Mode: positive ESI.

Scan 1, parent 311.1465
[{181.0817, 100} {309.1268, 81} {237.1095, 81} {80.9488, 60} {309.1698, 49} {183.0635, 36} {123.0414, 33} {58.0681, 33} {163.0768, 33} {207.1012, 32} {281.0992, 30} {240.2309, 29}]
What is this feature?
Best ion formula, uncertain: C14H24NaO6+. This spectrum alone may not be enough to confirm it. Retention time: 12.2 min.

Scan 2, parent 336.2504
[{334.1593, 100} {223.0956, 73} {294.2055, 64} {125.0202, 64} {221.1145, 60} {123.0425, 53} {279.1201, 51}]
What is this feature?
Best ion formula, uncertain: C18H35NNaO3+. (p = 0.66). Retention time: 11.3 min.
Peak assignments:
- m/z 294.2055 C15H29NNaO3+
- m/z 221.1145 C11H18NaO3+
- m/z 125.0202 C4H6NaO3+
- m/z 123.0425 C5H8NaO2+

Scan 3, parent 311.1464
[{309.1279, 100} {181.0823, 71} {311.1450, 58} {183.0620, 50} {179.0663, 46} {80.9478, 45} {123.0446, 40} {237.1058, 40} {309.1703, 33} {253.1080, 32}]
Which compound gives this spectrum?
Best ion formula, uncertain: C14H24NaO6+. This scan alone may not settle the call. Retention time: 11.7 min.

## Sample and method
Organism or sample type: Homo sapiens
Acquired on: maXis
Preparation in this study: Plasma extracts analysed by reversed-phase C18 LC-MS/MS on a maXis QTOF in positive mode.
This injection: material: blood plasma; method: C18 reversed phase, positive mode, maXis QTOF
Study: ONR - Human-Plasma - QTOF
